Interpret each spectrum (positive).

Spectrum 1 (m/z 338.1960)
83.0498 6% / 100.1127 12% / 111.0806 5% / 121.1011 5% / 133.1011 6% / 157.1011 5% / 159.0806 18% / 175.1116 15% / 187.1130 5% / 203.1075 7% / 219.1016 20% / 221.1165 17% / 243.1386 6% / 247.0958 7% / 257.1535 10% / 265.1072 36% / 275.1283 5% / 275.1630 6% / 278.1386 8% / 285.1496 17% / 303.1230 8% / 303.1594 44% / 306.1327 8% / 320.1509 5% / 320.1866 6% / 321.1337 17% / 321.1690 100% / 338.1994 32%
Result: C18H28NO5+; most likely C18H24O5 as [M+NH4]+. No structure assigned. tR 328 s.
Fragment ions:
  83.0498 C5H7O+
  111.0806 C7H11O+
  121.1011 C9H13+
  133.1011 C10H13+
  157.1011 C12H13+
  159.0806 C11H11O+
  175.1116 C12H15O+
  187.1130 C13H15O+
  203.1075 C13H15O2+
  219.1016 C13H15O3+
  243.1386 C16H19O2+ (loss of C2H9NO3)
  257.1535 C17H21O2+ (loss of CH7NO3)
  265.1072 C14H17O5+ (loss of C4H11N)
  275.1283 C16H19O4+ (loss of C2H9NO)
  278.1386 C15H20NO4+ (loss of C3H8O)
  285.1496 C18H21O3+ (loss of 2 H2O + NH3)
  303.1594 C18H23O4+ (loss of H2O + NH3)
  320.1866 C18H26NO4+ (loss of H2O)
  338.1994 precursor

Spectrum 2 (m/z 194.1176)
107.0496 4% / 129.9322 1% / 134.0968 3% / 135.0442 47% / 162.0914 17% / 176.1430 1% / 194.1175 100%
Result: C11H16NO2+; most likely C11H15NO2 as [M+H]+. No structure assigned. tR 408 s.
Fragment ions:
  107.0496 C7H7O+ (loss of C4H9NO)
  134.0968 C9H12N+ (loss of C2H4O2)
  135.0442 C8H7O2+ (loss of C3H9N)
  162.0914 C10H12NO+ (loss of CH4O)
  194.1175 precursor

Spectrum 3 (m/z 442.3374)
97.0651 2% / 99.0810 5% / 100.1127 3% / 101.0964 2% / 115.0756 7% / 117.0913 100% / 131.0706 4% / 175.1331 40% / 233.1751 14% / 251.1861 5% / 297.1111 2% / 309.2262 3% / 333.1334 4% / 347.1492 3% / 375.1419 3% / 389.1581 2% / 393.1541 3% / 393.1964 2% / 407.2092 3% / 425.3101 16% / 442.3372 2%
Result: [M+NH4]+ of C21H44O8, probably PPG (7), CC(O)COC(C)COC(C)COC(C)COC(C)COC(C)COC(C)CO. Likely class: Organooxygen compounds. tR 398 s.
Structure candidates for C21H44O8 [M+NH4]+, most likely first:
  PPG (7), CC(O)COC(C)COC(C)COC(C)COC(C)COC(C)COC(C)CO 0.74
  CC(O)COCC(C)OCC(C)OCC(C)OCC(C)OCC(C)OCC(C)O 0.04
  not listed 0.22
Fragment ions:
  99.0810 C6H11O+
  115.0756 C6H11O2+
  117.0913 C6H13O2+
  175.1331 C9H19O3+
  233.1751 C12H25O4+
  251.1861 C12H27O5+
  442.3372 precursor

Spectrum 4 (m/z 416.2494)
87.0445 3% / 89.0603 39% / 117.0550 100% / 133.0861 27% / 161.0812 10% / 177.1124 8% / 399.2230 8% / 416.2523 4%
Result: [M+NH4]+ of C17H34O10; a weak lead is COC(=O)COCCOCCOCCOCCOCCOCCOCCO or something close to it. Likely class: Carboxylic acids and derivatives. tR 244 s.
Structure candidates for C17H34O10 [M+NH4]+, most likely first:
  COC(=O)COCCOCCOCCOCCOCCOCCOCCO 0.38
  not listed 0.62
Fragment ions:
  89.0603 C4H9O2+
  117.0550 C5H9O3+
  133.0861 C6H13O3+
  161.0812 C7H13O4+
  177.1124 C8H17O4+
  399.2230 C17H35O10+ (loss of NH3)
  416.2523 precursor

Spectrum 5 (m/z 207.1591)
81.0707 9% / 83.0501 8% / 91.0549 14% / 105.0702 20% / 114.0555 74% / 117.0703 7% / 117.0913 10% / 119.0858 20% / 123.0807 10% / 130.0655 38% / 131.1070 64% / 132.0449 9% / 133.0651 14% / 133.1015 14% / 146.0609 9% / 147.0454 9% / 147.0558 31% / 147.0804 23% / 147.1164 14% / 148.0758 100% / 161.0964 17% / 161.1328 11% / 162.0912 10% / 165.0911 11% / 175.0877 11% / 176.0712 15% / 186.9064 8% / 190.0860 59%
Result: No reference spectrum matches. Formula: undetermined. Small ions: 131.1070 C7H15O2+, 117.0913 C6H13O2+. tR 255 s.

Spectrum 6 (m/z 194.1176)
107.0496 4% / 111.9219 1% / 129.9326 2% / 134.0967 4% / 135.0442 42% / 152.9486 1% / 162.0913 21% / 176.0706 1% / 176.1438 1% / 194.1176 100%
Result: C11H16NO2+; most likely C11H15NO2 as [M+H]+. No structure assigned. tR 391 s.
Fragment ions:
  107.0496 C7H7O+ (loss of C4H9NO)
  134.0967 C9H12N+ (loss of C2H4O2)
  135.0442 C8H7O2+ (loss of C3H9N)
  162.0913 C10H12NO+ (loss of CH4O)
  194.1176 precursor

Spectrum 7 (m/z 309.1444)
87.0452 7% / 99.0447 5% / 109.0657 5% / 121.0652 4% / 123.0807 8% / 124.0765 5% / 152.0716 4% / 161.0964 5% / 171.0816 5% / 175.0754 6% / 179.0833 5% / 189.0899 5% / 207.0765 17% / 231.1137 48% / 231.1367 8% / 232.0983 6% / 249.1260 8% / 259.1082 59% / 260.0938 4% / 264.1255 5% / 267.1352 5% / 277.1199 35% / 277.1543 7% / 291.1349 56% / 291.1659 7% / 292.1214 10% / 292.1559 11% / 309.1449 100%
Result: Ion formula probably C15H21N2O5+. This spectrum alone may not be enough to confirm it. tR 250 s.
Fragment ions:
  87.0452 C4H7O2+
  99.0447 C5H7O2+
  109.0657 C7H9O+
  121.0652 C8H9O+
  123.0807 C8H11O+
  124.0765 C7H10NO+
  152.0716 C8H10NO2+
  161.0964 C11H13O+
  171.0816 C12H11O+
  175.0754 C11H11O2+
  207.0765 C10H11N2O3+
  231.1137 C13H15N2O2+ (loss of C2H6O3)
  232.0983 C13H14NO3+ (loss of C2H7NO2)
  259.1082 C14H15N2O3+ (loss of CH6O2)
  267.1352 C13H19N2O4+ (loss of C2H2O)
  277.1199 C14H17N2O4+ (loss of CH4O)
  291.1349 C15H19N2O4+ (loss of H2O)
  309.1449 precursor

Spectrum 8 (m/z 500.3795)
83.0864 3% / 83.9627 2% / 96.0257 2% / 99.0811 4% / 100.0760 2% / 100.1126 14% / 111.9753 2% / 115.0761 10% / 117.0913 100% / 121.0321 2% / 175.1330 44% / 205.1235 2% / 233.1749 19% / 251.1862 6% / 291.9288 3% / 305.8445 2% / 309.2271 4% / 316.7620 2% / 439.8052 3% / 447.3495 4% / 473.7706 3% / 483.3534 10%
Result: [M+NH4]+ of C24H50O9, probably PPG (8), CC(O)COC(C)COC(C)COC(C)COC(C)COC(C)COC(C)COC(C)CO. Likely class: Organooxygen compounds. tR 439 s.
Structure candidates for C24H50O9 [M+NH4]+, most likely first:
  PPG (8), CC(O)COC(C)COC(C)COC(C)COC(C)COC(C)COC(C)COC(C)CO 0.75
  OCCCOCCCOCCCOCCCOCCCOCCCOCCCOCCCO 0.05
  CC(O)COC(C)COC(C)COC(C)COCC(C)OCC(C)OCC(C)OCC(C)O 0.04
  not listed 0.16
Fragment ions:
  99.0811 C6H11O+
  115.0761 C6H11O2+
  117.0913 C6H13O2+
  175.1330 C9H19O3+
  233.1749 C12H25O4+
  251.1862 C12H27O5+
  483.3534 C24H51O9+ (loss of NH3)

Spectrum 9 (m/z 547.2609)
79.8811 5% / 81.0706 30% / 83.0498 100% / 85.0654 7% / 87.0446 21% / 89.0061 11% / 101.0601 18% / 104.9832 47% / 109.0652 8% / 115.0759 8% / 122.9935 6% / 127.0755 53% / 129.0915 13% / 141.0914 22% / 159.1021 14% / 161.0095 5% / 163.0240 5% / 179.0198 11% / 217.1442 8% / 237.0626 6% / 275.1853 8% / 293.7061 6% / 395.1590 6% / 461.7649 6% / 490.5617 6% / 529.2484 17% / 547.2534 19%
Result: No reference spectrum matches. Candidate ion formulas, none certain: C23H47O10S2+ (score 0.73, explains 89%). If right, neutral C23H46O10S2, [M+H]+. Assuming C23H47O10S2+: fragment formulas: 275.1853 C14H27O5+, 237.0626 C9H17O3S2+, 217.1442 C11H21O4+, 163.0240 C5H7O6+, 159.1021 C8H15O3+, 141.0914 C8H13O2+, 129.0915 C7H13O2+, 127.0755 C7H11O2+, 115.0759 C6H11O2+, 109.0652 C7H9O+, 104.9832 C3H5S2+, 101.0601 C5H9O2+, 89.0061 C3H5OS+, 87.0446 C4H7O2+, 85.0654 C5H9O+, 83.0498 C5H7O+, 81.0706 C6H9+. tR 379 s.

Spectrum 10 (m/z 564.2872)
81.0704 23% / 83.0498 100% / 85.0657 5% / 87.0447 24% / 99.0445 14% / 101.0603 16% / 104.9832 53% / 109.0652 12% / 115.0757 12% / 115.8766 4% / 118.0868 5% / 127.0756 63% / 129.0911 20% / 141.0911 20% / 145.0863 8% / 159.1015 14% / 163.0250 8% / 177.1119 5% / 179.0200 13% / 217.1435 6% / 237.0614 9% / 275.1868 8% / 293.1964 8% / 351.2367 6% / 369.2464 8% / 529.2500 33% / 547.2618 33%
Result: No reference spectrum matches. Formula: undetermined. Mass differences fit NH3 to 547.2618. Small ions: 145.0863 C7H13O3+, 141.0911 C8H13O2+, 129.0911 C7H13O2+, 127.0756 C7H11O2+, 115.0757 C6H11O2+, 109.0652 C7H9O+, 101.0603 C5H9O2+, 99.0445 C5H7O2+, 87.0447 C4H7O2+, 85.0657 C5H9O+, 83.0498 C5H7O+, 81.0704 C6H9+. tR 386 s.

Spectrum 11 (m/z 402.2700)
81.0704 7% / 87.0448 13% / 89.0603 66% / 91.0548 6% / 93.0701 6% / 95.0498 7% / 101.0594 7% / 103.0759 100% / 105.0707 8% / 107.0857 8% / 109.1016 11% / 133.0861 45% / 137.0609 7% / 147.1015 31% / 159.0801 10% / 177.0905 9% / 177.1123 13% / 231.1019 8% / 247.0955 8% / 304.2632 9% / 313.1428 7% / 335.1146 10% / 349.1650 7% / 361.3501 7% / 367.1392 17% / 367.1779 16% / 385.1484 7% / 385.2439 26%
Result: [M+NH4]+ of C17H36O9; a weak lead is COCCOCCOCCOCCOCCOCCOCCOCCO or something close to it. tR 243 s.
Structure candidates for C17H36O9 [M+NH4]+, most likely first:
  COCCOCCOCCOCCOCCOCCOCCOCCO 0.36
  not listed 0.64
Fragment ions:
  81.0704 C6H9+
  87.0448 C4H7O2+
  89.0603 C4H9O2+
  91.0548 C7H7+
  93.0701 C7H9+
  95.0498 C6H7O+
  101.0594 C5H9O2+
  103.0759 C5H11O2+
  105.0707 C8H9+
  107.0857 C8H11+
  109.1016 C8H13+
  133.0861 C6H13O3+
  137.0609 C8H9O2+
  147.1015 C7H15O3+
  159.0801 C11H11O+
  177.1123 C8H17O4+
  385.2439 C17H37O9+ (loss of NH3)

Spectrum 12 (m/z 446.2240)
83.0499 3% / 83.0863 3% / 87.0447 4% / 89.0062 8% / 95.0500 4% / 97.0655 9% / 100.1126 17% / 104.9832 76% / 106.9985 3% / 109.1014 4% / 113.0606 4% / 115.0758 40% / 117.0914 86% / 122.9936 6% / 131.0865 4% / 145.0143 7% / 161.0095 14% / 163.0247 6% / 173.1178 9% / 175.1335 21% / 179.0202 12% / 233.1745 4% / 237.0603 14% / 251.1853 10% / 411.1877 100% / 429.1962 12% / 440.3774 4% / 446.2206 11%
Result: Ion formula probably C18H40NO7S2+. tR 422 s.
Fragment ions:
  87.0447 C4H7O2+
  89.0062 C3H5OS+
  95.0500 C6H7O+
  97.0655 C6H9O+
  104.9832 C3H5S2+
  113.0606 C6H9O2+
  115.0758 C6H11O2+
  117.0914 C6H13O2+
  173.1178 C9H17O3+
  175.1335 C9H19O3+
  179.0202 C6H11O2S2+
  251.1853 C12H27O5+
  411.1877 C18H35O6S2+ (loss of H2O + NH3)
  446.2206 precursor

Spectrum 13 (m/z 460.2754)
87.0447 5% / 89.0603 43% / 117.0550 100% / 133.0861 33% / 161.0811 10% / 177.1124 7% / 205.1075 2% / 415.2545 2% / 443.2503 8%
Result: [M+NH4]+ of C19H38O11, probably COC(=O)COCCOCCOCCOCCOCCOCCOCCOCCO. Likely class: Carboxylic acids and derivatives. tR 258 s.
Structure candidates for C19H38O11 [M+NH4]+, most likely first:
  COC(=O)COCCOCCOCCOCCOCCOCCOCCOCCO 0.74
  O=C(O)CCOCCOCCOCCOCCOCCOCCOCCOCCO 0.05
  not listed 0.21
Fragment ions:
  87.0447 C4H7O2+
  89.0603 C4H9O2+ from *CCOCCO
  117.0550 C5H9O3+
  133.0861 C6H13O3+ from *CCOCCOCCO
  161.0811 C7H13O4+
  177.1124 C8H17O4+ from *CCOCCOCCOCCO
  443.2503 C19H39O11+ (loss of NH3)

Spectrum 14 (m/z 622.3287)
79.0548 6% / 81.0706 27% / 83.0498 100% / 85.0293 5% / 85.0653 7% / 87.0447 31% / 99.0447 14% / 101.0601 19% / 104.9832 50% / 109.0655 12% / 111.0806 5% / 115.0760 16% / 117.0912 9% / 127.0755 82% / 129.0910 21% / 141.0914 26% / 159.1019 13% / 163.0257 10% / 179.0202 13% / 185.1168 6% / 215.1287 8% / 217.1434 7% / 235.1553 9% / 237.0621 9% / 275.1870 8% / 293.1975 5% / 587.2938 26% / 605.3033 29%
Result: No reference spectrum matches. Formula: undetermined. Mass differences fit NH3 to 605.3033, H2O + NH3 to 587.2938. Small ions: 159.1019 C8H15O3+, 141.0914 C8H13O2+, 127.0755 C7H11O2+, 117.0912 C6H13O2+, 115.0760 C6H11O2+, 109.0655 C7H9O+, 101.0601 C5H9O2+, 99.0447 C5H7O2+, 87.0447 C4H7O2+, 85.0653 C5H9O+, 85.0293 C4H5O2+, 83.0498 C5H7O+, 81.0706 C6H9+, 79.0548 C6H7+. tR 421 s.

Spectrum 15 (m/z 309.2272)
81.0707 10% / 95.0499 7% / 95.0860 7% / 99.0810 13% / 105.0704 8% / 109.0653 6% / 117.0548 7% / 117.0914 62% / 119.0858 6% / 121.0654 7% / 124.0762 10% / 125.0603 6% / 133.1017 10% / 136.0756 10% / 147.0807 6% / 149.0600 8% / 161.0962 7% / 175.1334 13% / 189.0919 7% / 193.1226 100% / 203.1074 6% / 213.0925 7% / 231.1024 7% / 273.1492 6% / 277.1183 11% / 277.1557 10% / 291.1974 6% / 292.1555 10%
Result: Ion formula probably C15H33O6+. tR 304 s.
Structure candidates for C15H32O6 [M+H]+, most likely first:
  PPG (5), CC(O)COC(C)COC(C)COC(C)COC(C)CO 0.13
  CC(O)COC(C)COCC(C)OCC(C)OCC(C)O 0.05
  CC(O)COCC(C)OC(C)COCC(C)OC(C)CO 0.04
  not listed 0.78
Fragment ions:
  81.0707 C6H9+
  95.0499 C6H7O+
  95.0860 C7H11+
  99.0810 C6H11O+
  105.0704 C8H9+
  109.0653 C7H9O+
  117.0548 C5H9O3+
  117.0914 C6H13O2+
  119.0858 C9H11+
  121.0654 C8H9O+
  125.0603 C7H9O2+
  133.1017 C10H13+
  147.0807 C10H11O+
  161.0962 C11H13O+
  175.1334 C9H19O3+
  193.1226 C12H17O2+

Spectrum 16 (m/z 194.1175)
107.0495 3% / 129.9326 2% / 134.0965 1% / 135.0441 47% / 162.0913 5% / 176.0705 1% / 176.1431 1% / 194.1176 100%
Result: C11H16NO2+; most likely C11H15NO2 as [M+H]+. No structure assigned. tR 402 s.
Fragment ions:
  107.0495 C7H7O+ (loss of C4H9NO)
  135.0441 C8H7O2+ (loss of C3H9N)
  162.0913 C10H12NO+ (loss of CH4O)
  194.1176 precursor

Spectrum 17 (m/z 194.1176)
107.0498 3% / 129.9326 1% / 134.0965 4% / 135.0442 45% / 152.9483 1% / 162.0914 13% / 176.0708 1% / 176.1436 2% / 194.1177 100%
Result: C11H16NO2+; most likely C11H15NO2 as [M+H]+. No structure assigned. tR 385 s.
Fragment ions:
  107.0498 C7H7O+ (loss of C4H9NO)
  134.0965 C9H12N+ (loss of C2H4O2)
  135.0442 C8H7O2+ (loss of C3H9N)
  162.0914 C10H12NO+ (loss of CH4O)
  194.1177 precursor

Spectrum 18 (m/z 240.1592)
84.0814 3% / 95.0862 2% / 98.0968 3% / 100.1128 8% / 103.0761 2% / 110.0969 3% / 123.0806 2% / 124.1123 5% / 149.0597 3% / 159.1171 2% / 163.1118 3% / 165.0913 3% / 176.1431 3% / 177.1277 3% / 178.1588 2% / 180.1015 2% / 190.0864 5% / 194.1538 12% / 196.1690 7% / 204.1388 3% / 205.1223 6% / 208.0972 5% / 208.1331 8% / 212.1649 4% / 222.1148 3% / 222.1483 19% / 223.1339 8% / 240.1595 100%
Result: Ion formula C13H22NO3+; adduct and structure open. tR 356 s.
Fragment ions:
  84.0814 C5H10N+
  95.0862 C7H11+
  98.0968 C6H12N+
  100.1128 C6H14N+
  103.0761 C5H11O2+
  110.0969 C7H12N+
  123.0806 C8H11O+
  124.1123 C8H14N+
  159.1171 C12H15+ (loss of CH7NO3)
  163.1118 C11H15O+ (loss of C2H7NO2)
  165.0913 C10H13O2+ (loss of C3H9NO)
  176.1431 C12H18N+ (loss of CH2O2 + H2O)
  177.1277 C12H17O+ (loss of CH5NO2)
  178.1588 C12H20N+ (loss of CH2O3)
  180.1015 C10H14NO2+ (loss of C3H8O)
  194.1538 C12H20NO+ (loss of CH2O2)
  204.1388 C13H18NO+ (loss of 2 H2O)
  205.1223 C13H17O2+ (loss of H2O + NH3)
  208.1331 C12H18NO2+ (loss of CH4O)
  212.1649 C12H22NO2+ (loss of CO)
  223.1339 C13H19O3+ (loss of NH3)
  240.1595 precursor

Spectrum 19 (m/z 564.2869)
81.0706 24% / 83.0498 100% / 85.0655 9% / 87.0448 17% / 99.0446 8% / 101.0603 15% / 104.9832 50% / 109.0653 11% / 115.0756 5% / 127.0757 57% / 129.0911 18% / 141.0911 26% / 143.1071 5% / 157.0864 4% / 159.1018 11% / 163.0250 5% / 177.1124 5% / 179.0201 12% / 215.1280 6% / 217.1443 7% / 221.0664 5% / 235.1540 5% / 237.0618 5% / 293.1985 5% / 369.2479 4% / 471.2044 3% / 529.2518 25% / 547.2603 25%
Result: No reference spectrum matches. Formula: undetermined. Mass differences fit H2O + NH3 to 529.2518. Small ions: 159.1018 C8H15O3+, 141.0911 C8H13O2+, 129.0911 C7H13O2+, 127.0757 C7H11O2+, 109.0653 C7H9O+, 101.0603 C5H9O2+, 99.0446 C5H7O2+, 87.0448 C4H7O2+, 85.0655 C5H9O+, 83.0498 C5H7O+, 81.0706 C6H9+. tR 373 s.

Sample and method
Acquired on: Q Exactive
Study design: Marine dissolved organic matter from surface seawater at a pier was analysed by two-dimensional LC-MS/MS. Fractions from the first-dimension separation and pooled samples were measured, with blanks for background.
Run type: pooled QC
Method: basic mobile phase
Dataset: 2D-DOM I
